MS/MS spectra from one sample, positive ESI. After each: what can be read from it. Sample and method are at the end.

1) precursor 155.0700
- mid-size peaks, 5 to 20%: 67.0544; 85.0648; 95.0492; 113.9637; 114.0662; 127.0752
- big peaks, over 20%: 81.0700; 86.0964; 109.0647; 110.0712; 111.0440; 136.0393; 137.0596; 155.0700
Precursor loses H2O to 137.0596, CO to 127.0752, CH2O2 to 109.0647, C2H2O3 to 81.0700. Fragments with one fitting formula: 127.0752 C7H11O2+, 114.0662 C4H8N3O+, 111.0440 C6H7O2+, 110.0712 C5H8N3+, 109.0647 C7H9O+, 95.0492 C6H7O+, 85.0648 C5H9O+, 81.0700 C6H9+, 67.0544 C5H7+. Retention 0.9 min.

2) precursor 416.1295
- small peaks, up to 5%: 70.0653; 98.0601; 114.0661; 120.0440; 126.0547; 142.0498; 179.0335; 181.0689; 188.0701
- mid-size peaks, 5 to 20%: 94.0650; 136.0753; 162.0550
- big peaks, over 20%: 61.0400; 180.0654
Candidate ion formulas, none certain: C16H22N3O10+ (100% of fragment height). Top candidate: [M+H]+ of C16H21N3O10. Under C16H22N3O10+: assigned ions: 180.0654 C9H10NO3+, 162.0550 C9H8NO2+, 136.0753 C8H10NO+, 94.0650 C6H8N+. Retention 1.0 min.

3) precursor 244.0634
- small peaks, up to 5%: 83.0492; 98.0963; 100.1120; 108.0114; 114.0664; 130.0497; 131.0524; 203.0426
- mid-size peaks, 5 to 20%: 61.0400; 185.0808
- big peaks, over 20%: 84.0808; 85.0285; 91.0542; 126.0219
Tentatively phenylacetyltaurine, O=C(Cc1ccccc1)NCCS(=O)(=O)O (C10H13NO4S, [M+H]+). Confidence 0.57. Retention 1.0 min.
Chance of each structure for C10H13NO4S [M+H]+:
- 57% phenylacetyltaurine, O=C(Cc1ccccc1)NCCS(=O)(=O)O
- 43% other
Assigned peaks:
- 185.0808: C9H13O4+
- 126.0219: C2H8NO3S+
- 91.0542: C7H7+
- 85.0285: C4H5O2+
- 84.0808: C5H10N+

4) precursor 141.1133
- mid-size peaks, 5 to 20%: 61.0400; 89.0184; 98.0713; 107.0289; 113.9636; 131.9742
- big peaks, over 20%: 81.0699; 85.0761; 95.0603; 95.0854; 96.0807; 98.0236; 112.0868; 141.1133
The ion is C6H13N4+. Retention 1.0 min.

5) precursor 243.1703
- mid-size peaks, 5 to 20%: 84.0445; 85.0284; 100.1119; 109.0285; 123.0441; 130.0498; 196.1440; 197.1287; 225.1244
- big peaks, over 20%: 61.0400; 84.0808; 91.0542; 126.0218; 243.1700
C12H23N2O3+; most likely C12H22N2O3 as [M+H]+. No structure assigned. Likely class: Carboxylic acids and derivatives. Confidence 0.92. Retention 0.9 min.
Assigned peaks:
- 243.1700: C12H23N2O3+ precursor
- 197.1287: C10H17N2O2+
- 130.0498: C5H8NO3+
- 123.0441: C7H7O2+
- 109.0285: C6H5O2+
- 100.1119: C6H14N+
- 91.0542: C7H7+
- 85.0284: C4H5O2+
- 84.0808: C5H10N+
- 84.0445: C4H6NO+

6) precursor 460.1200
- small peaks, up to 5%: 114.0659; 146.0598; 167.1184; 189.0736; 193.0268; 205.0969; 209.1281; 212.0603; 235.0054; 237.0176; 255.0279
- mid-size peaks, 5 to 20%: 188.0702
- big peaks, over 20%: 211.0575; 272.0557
Candidate ion formulas, none certain: C18H26N3O7S2+ (100% of fragment height). Top candidate: [M+H]+ of C18H25N3O7S2. Under C18H26N3O7S2+: fragment formulas: 255.0279 C6H11N2O7S+, 188.0702 C11H10NO2+. Retention 0.9 min.

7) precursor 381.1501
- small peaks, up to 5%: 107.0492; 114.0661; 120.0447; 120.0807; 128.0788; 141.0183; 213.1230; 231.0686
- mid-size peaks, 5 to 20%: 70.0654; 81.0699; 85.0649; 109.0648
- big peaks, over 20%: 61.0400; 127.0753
Candidate ion formulas, none certain: C14H25N2O10+ (88% of fragment height). Top candidate: [M+H]+ of C14H24N2O10. Under C14H25N2O10+: fragment formulas: 141.0183 C6H5O4+, 127.0753 C7H11O2+, 109.0648 C7H9O+, 85.0649 C5H9O+, 81.0699 C6H9+, 70.0654 C4H8N+. Retention 1.0 min.

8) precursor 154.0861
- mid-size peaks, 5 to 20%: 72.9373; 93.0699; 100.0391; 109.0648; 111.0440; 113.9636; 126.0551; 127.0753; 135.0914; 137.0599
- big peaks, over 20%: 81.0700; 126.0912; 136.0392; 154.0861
Tentative composition C8H12NO2+. Possibly formed in the source. Confidence 0.87. Retention 1.0 min.
Assigned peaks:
- 154.0861: C8H12NO2+ precursor
- 137.0599: C8H9O2+
- 127.0753: C7H11O2+
- 126.0912: C7H12NO+
- 126.0551: C6H8NO2+
- 111.0440: C6H7O2+
- 109.0648: C7H9O+
- 100.0391: C4H6NO2+
- 93.0699: C7H9+
- 81.0700: C6H9+

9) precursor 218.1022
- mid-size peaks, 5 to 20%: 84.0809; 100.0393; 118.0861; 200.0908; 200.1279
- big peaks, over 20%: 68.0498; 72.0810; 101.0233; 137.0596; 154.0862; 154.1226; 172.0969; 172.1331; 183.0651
Tentatively 2-(3-carboxypropanoylamino)-3-methylbutanoic acid, CC(C)C(NC(=O)CCC(=O)O)C(=O)O (C9H15NO5, [M+H]+). Likely class: Carboxylic acids and derivatives. Confidence 0.59. Retention 1.0 min.
Chance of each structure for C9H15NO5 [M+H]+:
- 59% 2-(3-carboxypropanoylamino)-3-methylbutanoic acid, CC(C)C(NC(=O)CCC(=O)O)C(=O)O
- 41% other
Assigned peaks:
- 200.0908: C9H14NO4+
- 183.0651: C9H11O4+
- 172.0969: C8H14NO3+
- 154.0862: C8H12NO2+
- 137.0596: C8H9O2+
- 118.0861: C5H12NO2+
- 101.0233: C4H5O3+
- 100.0393: C4H6NO2+
- 84.0809: C5H10N+
- 72.0810: C4H10N+
- 68.0498: C4H6N+

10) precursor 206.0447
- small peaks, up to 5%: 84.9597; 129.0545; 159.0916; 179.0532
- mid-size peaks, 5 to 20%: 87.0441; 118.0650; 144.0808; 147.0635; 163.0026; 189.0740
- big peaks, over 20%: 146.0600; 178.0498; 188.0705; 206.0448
[M+H]+ of C10H7NO4, probably xanthurenic acid, O=C(O)c1cc(O)c2cccc(O)c2n1. Likely class: Quinolines and derivatives. Confidence 0.74. Retention 1.1 min.
Chance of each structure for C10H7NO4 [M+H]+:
- 74% xanthurenic acid, O=C(O)c1cc(O)c2cccc(O)c2n1
- 26% other
Assigned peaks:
- 206.0448: C10H8NO4+ precursor
- 178.0498: C9H8NO3+
- 118.0650: C8H8N+

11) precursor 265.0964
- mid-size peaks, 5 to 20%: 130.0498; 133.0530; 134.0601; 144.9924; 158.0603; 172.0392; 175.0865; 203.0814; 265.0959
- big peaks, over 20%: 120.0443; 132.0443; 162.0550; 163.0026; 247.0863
C16H13N2O2+; most likely C16H12N2O2 as [M+H]+. No structure assigned. Confidence 0.80. Retention 1.1 min.
Chance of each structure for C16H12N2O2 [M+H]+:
- 29% 2-(3-oxo-1,2-dihydroindol-2-yl)-1,2-dihydroindol-3-one, O=C1c2ccccc2NC1C1Nc2ccccc2C1=O
- 5% 3-(2-oxo-1,3-dihydroindol-3-yl)-1,3-dihydroindol-2-one, O=C1Nc2ccccc2C1C1C(=O)Nc2ccccc21
- 4% 1-(3-oxo-1,2-dihydroindol-2-yl)-2H-indol-3-one, O=C1CN(C2Nc3ccccc3C2=O)c2ccccc21
- 62% other
Assigned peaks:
- 265.0959: C16H13N2O2+ precursor
- 247.0863: C16H11N2O+
- 172.0392: C10H6NO2+
- 162.0550: C9H8NO2+
- 158.0603: C10H8NO+
- 134.0601: C8H8NO+
- 133.0530: C8H7NO+•
- 132.0443: C8H6NO+
- 120.0443: C7H6NO+

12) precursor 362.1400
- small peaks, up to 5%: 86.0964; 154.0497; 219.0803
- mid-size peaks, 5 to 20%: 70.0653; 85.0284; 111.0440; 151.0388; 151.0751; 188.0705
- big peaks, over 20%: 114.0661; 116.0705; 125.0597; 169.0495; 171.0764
[M+H]+ of C14H23N3O6S; a weak lead is Asp-Met-Pro, CSCCC(NC(=O)C(N)CC(=O)O)C(=O)N1CCCC1C(=O)O or something close to it. Likely class: Carboxylic acids and derivatives. Confidence 0.52. Retention 0.9 min.
Chance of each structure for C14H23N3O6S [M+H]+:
- 52% Asp-Met-Pro, CSCCC(NC(=O)C(N)CC(=O)O)C(=O)N1CCCC1C(=O)O
- 48% other
Assigned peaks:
- 219.0803: C8H15N2O3S+
- 188.0705: C11H10NO2+
- 171.0764: C7H11N2O3+
- 169.0495: C8H9O4+
- 154.0497: C7H8NO3+
- 151.0751: C9H11O2+
- 151.0388: C8H7O3+
- 125.0597: C7H9O2+
- 116.0705: C5H10NO2+
- 114.0661: C4H8N3O+
- 111.0440: C6H7O2+
- 86.0964: C5H12N+
- 85.0284: C4H5O2+
- 70.0653: C4H8N+

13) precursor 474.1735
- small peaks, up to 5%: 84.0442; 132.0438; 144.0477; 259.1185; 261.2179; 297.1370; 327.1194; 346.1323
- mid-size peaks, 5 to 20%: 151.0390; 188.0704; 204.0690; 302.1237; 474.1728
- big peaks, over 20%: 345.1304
Tentatively Folinic acid, Nc1nc(=O)c2c([nH]1)NCC(CNc1ccc(C(=O)NC(CCC(=O)O)C(=O)O)cc1)N2C=O (C20H23N7O7, [M+H]+). Confidence 0.56. Retention 1.0 min.
Chance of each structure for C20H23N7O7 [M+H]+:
- 56% Folinic acid, Nc1nc(=O)c2c([nH]1)NCC(CNc1ccc(C(=O)NC(CCC(=O)O)C(=O)O)cc1)N2C=O
- 15% CN1C(=O)c2nc(N)nc(=O)n2CC1CNc1ccc(C(=O)NC(CCC(=O)O)C(=O)O)cc1
- 5% 10-Formyltetrahydrofolate, Nc1nc2c(c(=O)[nH]1)NC(CN(C=O)c1ccc(C(=O)NC(CCC(=O)O)C(=O)O)cc1)CN2
- 5% Nc1nc(O)c2c(n1)NC(CNc1ccc(C(=O)NC(CCC(=O)O)C(=O)O)cc1)CN2C=O
- 19% other
Assigned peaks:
- 474.1728: C20H24N7O7+ precursor
- 345.1304: C15H17N6O4+
- 188.0704: C11H10NO2+
- 151.0390: C8H7O3+

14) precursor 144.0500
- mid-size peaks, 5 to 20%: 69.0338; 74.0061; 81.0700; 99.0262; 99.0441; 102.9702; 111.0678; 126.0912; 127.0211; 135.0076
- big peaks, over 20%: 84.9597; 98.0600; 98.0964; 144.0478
C6H10NOS+; most likely C6H9NOS as [M+H]+. No structure assigned. Retention 1.0 min.

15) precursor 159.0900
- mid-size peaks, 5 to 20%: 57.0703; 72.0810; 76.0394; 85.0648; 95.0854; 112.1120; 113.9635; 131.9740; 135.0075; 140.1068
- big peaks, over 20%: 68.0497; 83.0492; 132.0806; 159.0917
C10H11N2+; most likely C10H10N2 as [M+H]+. No structure assigned. Confidence 0.85. Retention 1.0 min.
Assigned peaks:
- 159.0917: C10H11N2+ precursor
- 132.0806: C9H10N+
- 68.0497: C4H6N+

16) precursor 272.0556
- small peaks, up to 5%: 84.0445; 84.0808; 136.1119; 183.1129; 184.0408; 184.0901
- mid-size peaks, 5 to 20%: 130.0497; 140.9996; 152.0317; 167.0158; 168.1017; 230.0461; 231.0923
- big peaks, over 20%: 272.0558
C9H15NNaO5S+; most likely C9H15NO5S as [M+Na]+. No structure assigned. A better scan would help confirm this. Confidence 0.75. Retention 0.9 min.
Assigned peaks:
- 272.0558: C9H15NNaO5S+ precursor
- 230.0461: C7H13NNaO4S+
- 184.0408: C6H11NNaO2S+
- 168.1017: C9H14NO2+
- 167.0158: C8H7O2S+
- 152.0317: C5H7NNaO3+
- 140.9996: C6H5O2S+
- 136.1119: C9H14N+
- 130.0497: C5H8NO3+
- 84.0808: C5H10N+
- 84.0445: C4H6NO+

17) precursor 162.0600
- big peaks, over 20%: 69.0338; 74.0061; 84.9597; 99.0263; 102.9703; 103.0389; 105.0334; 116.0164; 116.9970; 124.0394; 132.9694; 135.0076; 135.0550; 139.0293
Fragments with one fitting formula: 69.0338 C4H5O+. Retention 1.0 min.

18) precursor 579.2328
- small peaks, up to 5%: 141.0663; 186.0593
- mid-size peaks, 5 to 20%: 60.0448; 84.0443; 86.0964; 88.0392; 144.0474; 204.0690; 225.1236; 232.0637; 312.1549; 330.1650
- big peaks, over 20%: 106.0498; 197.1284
Fragments with one fitting formula: 106.0498 C3H8NO3+, 88.0392 C3H6NO2+, 86.0964 C5H12N+, 84.0443 C4H6NO+, 60.0448 C2H6NO+. Retention 1.1 min.

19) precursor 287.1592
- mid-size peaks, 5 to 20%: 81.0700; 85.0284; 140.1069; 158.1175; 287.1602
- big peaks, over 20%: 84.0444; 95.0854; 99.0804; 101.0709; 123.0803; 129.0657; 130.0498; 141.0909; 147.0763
C13H23N2O5+; most likely C13H22N2O5 as [M+H]+. No structure assigned. Likely class: Carboxylic acids and derivatives. Confidence 0.82. Retention 1.0 min.
Assigned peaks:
- 287.1602: C13H23N2O5+ precursor
- 158.1175: C8H16NO2+
- 147.0763: C5H11N2O3+
- 141.0909: C8H13O2+
- 140.1069: C8H14NO+
- 130.0498: C5H8NO3+
- 129.0657: C5H9N2O2+
- 123.0803: C8H11O+
- 101.0709: C4H9N2O+
- 99.0804: C6H11O+
- 95.0854: C7H11+
- 85.0284: C4H5O2+
- 84.0444: C4H6NO+
- 81.0700: C6H9+

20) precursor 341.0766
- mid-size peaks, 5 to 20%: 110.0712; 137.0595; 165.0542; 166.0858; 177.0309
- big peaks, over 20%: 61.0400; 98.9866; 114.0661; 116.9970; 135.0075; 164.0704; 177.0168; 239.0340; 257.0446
Fragments with one fitting formula: 114.0661 C4H8N3O+, 110.0712 C5H8N3+. Retention 1.0 min.

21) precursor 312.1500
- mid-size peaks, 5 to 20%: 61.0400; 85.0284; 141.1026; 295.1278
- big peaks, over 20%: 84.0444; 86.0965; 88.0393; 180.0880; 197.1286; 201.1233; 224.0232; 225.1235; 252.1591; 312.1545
Fragments with one fitting formula: 141.1026 C7H13N2O+, 88.0393 C3H6NO2+, 86.0965 C5H12N+, 85.0284 C4H5O2+, 84.0444 C4H6NO+. Retention 1.1 min.

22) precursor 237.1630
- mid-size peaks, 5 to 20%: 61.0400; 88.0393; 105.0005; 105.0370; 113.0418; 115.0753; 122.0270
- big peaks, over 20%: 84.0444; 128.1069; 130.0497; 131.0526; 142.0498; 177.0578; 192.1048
Precursor loses C2H7N to 192.1048. Retention 0.9 min.

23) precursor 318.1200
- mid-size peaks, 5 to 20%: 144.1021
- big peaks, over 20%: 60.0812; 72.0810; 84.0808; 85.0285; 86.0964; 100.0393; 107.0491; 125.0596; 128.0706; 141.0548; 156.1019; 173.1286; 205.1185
Fragments with one fitting formula: 173.1286 C8H17N2O2+, 156.1019 C8H14NO2+, 144.1021 C7H14NO2+, 141.0548 C7H9O3+, 128.0706 C6H10NO2+, 125.0596 C7H9O2+, 107.0491 C7H7O+, 100.0393 C4H6NO2+, 86.0964 C5H12N+, 85.0285 C4H5O2+, 84.0808 C5H10N+, 72.0810 C4H10N+, 60.0812 C3H10N+. Retention 1.1 min.

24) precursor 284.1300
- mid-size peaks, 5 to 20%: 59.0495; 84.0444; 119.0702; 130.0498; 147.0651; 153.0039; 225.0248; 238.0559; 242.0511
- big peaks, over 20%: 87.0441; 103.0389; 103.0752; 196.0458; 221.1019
Fragments with one fitting formula: 130.0498 C5H8NO3+, 119.0702 C5H11O3+, 103.0752 C5H11O2+, 103.0389 C4H7O3+, 87.0441 C4H7O2+, 84.0444 C4H6NO+, 59.0495 C3H7O+. Retention 0.9 min.

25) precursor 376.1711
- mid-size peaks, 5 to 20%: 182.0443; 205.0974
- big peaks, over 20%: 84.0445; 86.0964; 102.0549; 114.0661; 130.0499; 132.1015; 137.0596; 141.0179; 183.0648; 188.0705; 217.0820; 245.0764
[M+H]+ of C15H25N3O8; a weak lead is Leu-Asp-Glu, CC(C)CC(N)C(=O)NC(CC(=O)O)C(=O)NC(CCC(=O)O)C(=O)O or something close to it. Likely class: Polypeptides. Confidence 0.51. Retention 0.9 min.
Assigned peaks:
- 245.0764: C9H13N2O6+
- 217.0820: C8H13N2O5+
- 205.0974: C11H13N2O2+
- 188.0705: C11H10NO2+
- 183.0648: C9H11O4+
- 182.0443: C8H8NO4+
- 141.0179: C6H5O4+
- 137.0596: C8H9O2+
- 132.1015: C6H14NO2+
- 130.0499: C5H8NO3+
- 114.0661: C4H8N3O+
- 102.0549: C4H8NO2+
- 86.0964: C5H12N+
- 84.0445: C4H6NO+

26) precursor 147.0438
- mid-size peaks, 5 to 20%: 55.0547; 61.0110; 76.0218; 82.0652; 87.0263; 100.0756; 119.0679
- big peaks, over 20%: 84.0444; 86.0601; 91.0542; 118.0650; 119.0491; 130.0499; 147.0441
Tentative composition C9H7O2+. Retention 1.0 min.

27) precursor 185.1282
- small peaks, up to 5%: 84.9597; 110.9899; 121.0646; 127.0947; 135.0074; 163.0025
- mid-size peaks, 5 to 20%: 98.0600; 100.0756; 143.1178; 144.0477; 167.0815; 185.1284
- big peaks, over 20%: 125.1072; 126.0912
C9H17N2O2+; most likely C9H16N2O2 as [M+H]+. No structure assigned. Confidence 0.86. Retention 1.0 min.
Chance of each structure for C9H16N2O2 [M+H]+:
- 37% N-[3-(2-oxopyrrolidin-1-yl)propyl]acetamide, CC(=O)NCCCN1CCCC1=O
- 63% other
Assigned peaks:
- 185.1284: C9H17N2O2+ precursor
- 143.1178: C7H15N2O+
- 126.0912: C7H12NO+
- 125.1072: C7H13N2+
- 100.0756: C5H10NO+
- 98.0600: C5H8NO+

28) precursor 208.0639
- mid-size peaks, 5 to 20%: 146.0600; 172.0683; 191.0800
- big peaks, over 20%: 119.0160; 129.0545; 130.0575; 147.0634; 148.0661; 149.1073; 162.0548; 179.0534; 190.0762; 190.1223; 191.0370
Tentative composition C7H14NO4S+. Much of the strong signal is not assigned to this ion. Retention 1.0 min.

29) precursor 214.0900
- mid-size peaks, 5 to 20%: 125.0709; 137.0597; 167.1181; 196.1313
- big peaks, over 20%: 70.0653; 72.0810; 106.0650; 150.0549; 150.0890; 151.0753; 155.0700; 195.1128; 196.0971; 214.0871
Fragments with one fitting formula: 106.0650 C7H8N+, 72.0810 C4H10N+, 70.0653 C4H8N+. Retention 0.9 min.

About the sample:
Organism: Homo sapiens
MS platform: Q Exactive
Preparation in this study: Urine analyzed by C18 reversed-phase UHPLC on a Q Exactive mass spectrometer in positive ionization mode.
Material: urine
Method: C18 RP-UHPLC positive mode, Q Exactive
Clinical group: healthy
Study: SEED Grants - - Urine
Keywords: GNPS, Urine, SEED Grants, Metabolomics
